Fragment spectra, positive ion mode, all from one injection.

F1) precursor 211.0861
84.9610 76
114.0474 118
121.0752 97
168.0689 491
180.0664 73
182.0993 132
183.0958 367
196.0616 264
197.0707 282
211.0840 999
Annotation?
[M+H]+ of C13H10N2O, probably Pyocyanin, C[n+]1c2ccccc2nc2c([O-])cccc21. Likely class: Diazanaphthalenes. Observed at 1.0 min.
Assigned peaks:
- 211.0840: precursor
- 197.0707: C12H9N2O+
Possible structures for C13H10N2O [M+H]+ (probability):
- Pyocyanin, C[n+]1c2ccccc2nc2c([O-])cccc21, p=86%
- something else, p=14%

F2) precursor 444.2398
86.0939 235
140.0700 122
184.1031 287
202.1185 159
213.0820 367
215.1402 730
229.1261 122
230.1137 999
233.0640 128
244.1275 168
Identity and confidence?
Tentative composition C25H34NO6+. This spectrum alone may not be enough to confirm it. Much of the strong signal is not assigned to this ion. Observed at 1.1 min.

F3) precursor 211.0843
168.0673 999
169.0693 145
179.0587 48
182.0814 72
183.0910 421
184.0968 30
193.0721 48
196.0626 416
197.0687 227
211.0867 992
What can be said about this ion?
[M+H]+ of C13H10N2O, probably Pyocyanin, C[n+]1c2ccccc2nc2c([O-])cccc21. Likely class: Diazanaphthalenes. Observed at 1.7 min.
Assigned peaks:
- 211.0867: precursor
- 197.0687: C12H9N2O+
- 183.0910: C12H11N2+
- 179.0587: C12H7N2+
Possible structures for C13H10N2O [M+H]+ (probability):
- Pyocyanin, C[n+]1c2ccccc2nc2c([O-])cccc21, p=90%
- something else, p=10%

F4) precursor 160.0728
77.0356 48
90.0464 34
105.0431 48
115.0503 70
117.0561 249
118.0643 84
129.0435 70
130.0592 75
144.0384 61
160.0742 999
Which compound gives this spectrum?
Tentative composition C8H11NNaO+. A better scan would help confirm this. Observed at 2.0 min.

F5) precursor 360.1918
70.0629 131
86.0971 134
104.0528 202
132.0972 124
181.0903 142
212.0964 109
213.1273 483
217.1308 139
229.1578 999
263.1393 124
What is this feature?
Tentative composition C19H26N3O4+. Observed at 2.4 min.
Assigned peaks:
- 263.1393: C14H19N2O3+
- 229.1578: C16H21O+
- 213.1273: C15H17O+
- 86.0971: C5H12N+
Possible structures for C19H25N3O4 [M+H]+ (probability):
- Phe-Pro-Pro, NC(Cc1ccccc1)C(=O)N1CCCC1C(=O)N1CCCC1C(=O)O, p=39%
- Pro-Phe-Pro, O=C(NC(Cc1ccccc1)C(=O)N1CCCC1C(=O)O)C1CCCN1, p=4%
- something else, p=57%

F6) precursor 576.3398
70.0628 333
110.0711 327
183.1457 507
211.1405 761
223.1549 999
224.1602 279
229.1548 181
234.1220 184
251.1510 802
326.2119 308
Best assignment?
Tentative composition C29H46N5O7+. This ion alone may not settle the call. Observed at 2.5 min.
Assigned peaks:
- 326.2119: C21H28NO2+
- 229.1548: C11H21N2O3+
- 211.1405: C6H19N4O4+
- 110.0711: C5H8N3+

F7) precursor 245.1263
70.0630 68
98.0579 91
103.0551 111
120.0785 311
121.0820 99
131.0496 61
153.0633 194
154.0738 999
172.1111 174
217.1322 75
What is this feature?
[M+H]+ of C14H16N2O2; probably cyclo(L-Phe-D-Pro), O=C1NC(Cc2ccccc2)C(=O)N2CCCC12 or a near isomer. Observed at 2.5 min.
Assigned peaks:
- 217.1322: C13H17N2O+
- 172.1111: C12H14N+
- 131.0496: C9H7O+
- 103.0551: C8H7+
Possible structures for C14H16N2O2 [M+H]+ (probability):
- cyclo(L-Phe-D-Pro), O=C1NC(Cc2ccccc2)C(=O)N2CCCC12, p=81%
- something else, p=19%

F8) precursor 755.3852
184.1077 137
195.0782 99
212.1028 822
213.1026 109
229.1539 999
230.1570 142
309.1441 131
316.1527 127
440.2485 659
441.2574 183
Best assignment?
Likely formula C33H54N8O12 ([M+H]+, ion C33H55N8O12+). Observed at 2.5 min.
Assigned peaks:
- 213.1026: C13H13N2O+
- 212.1028: C9H14N3O3+
- 184.1077: C8H14N3O2+

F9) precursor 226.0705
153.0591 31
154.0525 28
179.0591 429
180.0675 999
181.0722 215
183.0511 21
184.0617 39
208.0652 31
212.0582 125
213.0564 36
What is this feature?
[M+H]+ of C13H8N2O2, probably phenazine-1-carboxylic acid, O=C(O)c1cccc2nc3ccccc3nc12. What was isolated is the M+1 isotope of that ion. Observed at 3.7 min.

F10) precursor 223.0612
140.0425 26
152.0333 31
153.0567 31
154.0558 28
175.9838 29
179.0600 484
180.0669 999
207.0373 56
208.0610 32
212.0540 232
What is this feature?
Reads as calcium adduct ion (CaC10H15O3+). Observed at 3.7 min.

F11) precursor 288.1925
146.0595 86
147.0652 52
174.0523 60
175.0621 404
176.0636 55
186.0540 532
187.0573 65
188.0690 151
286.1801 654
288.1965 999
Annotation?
Tentative composition C18H26NO2+. Observed at 4.9 min.

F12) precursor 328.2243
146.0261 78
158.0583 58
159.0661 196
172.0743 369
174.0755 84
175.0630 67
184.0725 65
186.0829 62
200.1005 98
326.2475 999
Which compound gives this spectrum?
Likely formula C21H29NO2 ([M+H]+, ion C21H30NO2+). Observed at 5.0 min.

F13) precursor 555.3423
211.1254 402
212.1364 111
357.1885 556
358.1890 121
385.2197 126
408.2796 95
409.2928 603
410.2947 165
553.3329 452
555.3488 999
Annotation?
Likely formula C28H50O9 ([M+Na]+, ion C28H50NaO9+). Likely class: Fatty Acyls. What was isolated is the M+2 isotope of that ion. Observed at 5.6 min.

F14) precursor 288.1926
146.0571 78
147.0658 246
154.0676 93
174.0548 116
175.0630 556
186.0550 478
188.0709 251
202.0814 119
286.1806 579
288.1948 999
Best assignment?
Ion formula C18H26NO2+; adduct and structure open. Observed at 6.2 min.

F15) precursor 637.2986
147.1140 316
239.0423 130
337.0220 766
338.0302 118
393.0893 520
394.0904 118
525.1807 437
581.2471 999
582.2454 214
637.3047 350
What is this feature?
Tentative composition C33H51O8P2+. Observed at 6.3 min.
Assigned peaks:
- 637.3047: precursor
- 581.2471: C29H43O8P2+
- 525.1807: C25H35O8P2+
- 393.0893: C15H23O8P2+
- 239.0423: C4H17O7P2+
Possible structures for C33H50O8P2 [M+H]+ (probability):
- CC(C)(C)c1ccc(OP2(=O)OCC3(CO2)COP(=O)(Oc2ccc(C(C)(C)C)cc2C(C)(C)C)OC3)c(C(C)(C)C)c1, p=47%
- something else, p=53%

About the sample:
Sample origin: Pseudomonas aeruginosa
Acquired on: microTOF LC
Sample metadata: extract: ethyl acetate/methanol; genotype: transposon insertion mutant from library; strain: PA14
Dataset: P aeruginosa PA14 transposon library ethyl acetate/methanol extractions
Tags: proteomics
